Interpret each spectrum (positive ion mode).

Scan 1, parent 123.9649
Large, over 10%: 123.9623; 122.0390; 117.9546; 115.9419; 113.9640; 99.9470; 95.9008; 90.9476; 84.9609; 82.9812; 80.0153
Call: Reads as inorganic or metal-containing ion. Estimated probability 0.65. tR 5.6 min.

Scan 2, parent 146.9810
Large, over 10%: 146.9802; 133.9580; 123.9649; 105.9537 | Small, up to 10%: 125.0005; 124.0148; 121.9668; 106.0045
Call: Reads as inorganic or metal-containing ion. Estimated probability 0.80. tR 5.4 min.

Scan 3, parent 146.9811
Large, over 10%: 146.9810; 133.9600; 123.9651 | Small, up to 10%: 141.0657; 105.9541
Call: Reads as inorganic or metal-containing ion. Estimated probability 0.80. tR 5.6 min.

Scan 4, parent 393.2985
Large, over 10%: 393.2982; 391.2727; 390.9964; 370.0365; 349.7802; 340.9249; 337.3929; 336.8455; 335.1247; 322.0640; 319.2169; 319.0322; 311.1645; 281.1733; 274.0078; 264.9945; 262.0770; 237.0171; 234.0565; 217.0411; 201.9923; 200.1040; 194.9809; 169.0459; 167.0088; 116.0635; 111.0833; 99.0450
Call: Tentative composition C22H42NaO4+. This ion alone may not settle the call. Much of the strong signal is not assigned to this ion. tR 5.6 min.

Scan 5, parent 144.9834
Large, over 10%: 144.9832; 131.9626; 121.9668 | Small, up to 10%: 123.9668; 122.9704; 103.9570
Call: Probably not a sample metabolite as such: chromium adduct ion, CrC2H7NO3+. This scan alone may not settle the call. Estimated probability 0.84. tR 5.5 min.

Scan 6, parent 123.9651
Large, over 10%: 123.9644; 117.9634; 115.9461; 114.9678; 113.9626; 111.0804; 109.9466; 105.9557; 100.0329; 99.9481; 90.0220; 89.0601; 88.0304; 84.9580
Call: Reads as inorganic or metal-containing ion. Estimated probability 0.65. tR 5.6 min.

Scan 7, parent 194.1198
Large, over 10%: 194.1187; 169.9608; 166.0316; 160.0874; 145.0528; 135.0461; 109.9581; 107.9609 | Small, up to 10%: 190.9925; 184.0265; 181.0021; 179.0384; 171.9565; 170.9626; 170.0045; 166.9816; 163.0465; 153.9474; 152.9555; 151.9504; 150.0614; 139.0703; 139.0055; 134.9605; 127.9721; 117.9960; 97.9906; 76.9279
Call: Reads as inorganic or metal-containing ion. This scan alone may not settle the call. Estimated probability 0.76. tR 5.5 min.

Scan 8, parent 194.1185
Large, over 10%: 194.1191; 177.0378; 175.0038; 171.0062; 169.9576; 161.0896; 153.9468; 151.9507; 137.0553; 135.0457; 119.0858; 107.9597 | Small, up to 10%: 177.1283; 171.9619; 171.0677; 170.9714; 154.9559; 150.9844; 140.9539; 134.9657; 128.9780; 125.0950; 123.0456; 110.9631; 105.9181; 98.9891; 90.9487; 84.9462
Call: Precursor loses C3H9N to 135.0457, C2H5NO2 to 119.0858. tR 5.5 min.

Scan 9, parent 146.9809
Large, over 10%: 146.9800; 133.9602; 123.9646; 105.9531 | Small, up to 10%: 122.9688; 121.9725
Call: Reads as inorganic or metal-containing ion. Estimated probability 0.80. tR 5.6 min.

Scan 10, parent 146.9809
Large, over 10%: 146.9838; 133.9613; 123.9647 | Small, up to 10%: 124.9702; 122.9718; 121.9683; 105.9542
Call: Reads as inorganic or metal-containing ion. Estimated probability 0.80. tR 5.5 min.

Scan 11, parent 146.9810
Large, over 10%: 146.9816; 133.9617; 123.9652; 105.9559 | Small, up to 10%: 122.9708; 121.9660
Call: Reads as inorganic or metal-containing ion. Estimated probability 0.80. tR 5.5 min.

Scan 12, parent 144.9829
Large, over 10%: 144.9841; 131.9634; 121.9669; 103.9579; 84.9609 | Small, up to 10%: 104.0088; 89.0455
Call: Reads as inorganic or metal-containing ion. This scan alone may not settle the call. Estimated probability 0.78. tR 5.5 min.

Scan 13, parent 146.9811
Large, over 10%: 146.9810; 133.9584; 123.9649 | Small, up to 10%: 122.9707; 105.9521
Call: Reads as inorganic or metal-containing ion. Estimated probability 0.80. tR 5.5 min.

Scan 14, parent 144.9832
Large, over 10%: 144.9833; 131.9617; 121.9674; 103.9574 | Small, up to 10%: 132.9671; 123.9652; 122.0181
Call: Reads as inorganic or metal-containing ion. Estimated probability 0.80. tR 5.5 min.

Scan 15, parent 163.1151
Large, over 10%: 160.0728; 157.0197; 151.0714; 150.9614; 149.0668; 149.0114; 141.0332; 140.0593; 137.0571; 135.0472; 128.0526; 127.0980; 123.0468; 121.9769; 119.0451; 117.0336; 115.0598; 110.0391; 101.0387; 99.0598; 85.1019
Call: Not annotated. tR 5.6 min.

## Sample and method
Acquired on: maXis 4G
Run type: blank
Dataset: Nobel twin study blood plasma
Keywords: blood, serum, twins, NAFLD, Cirrhosis
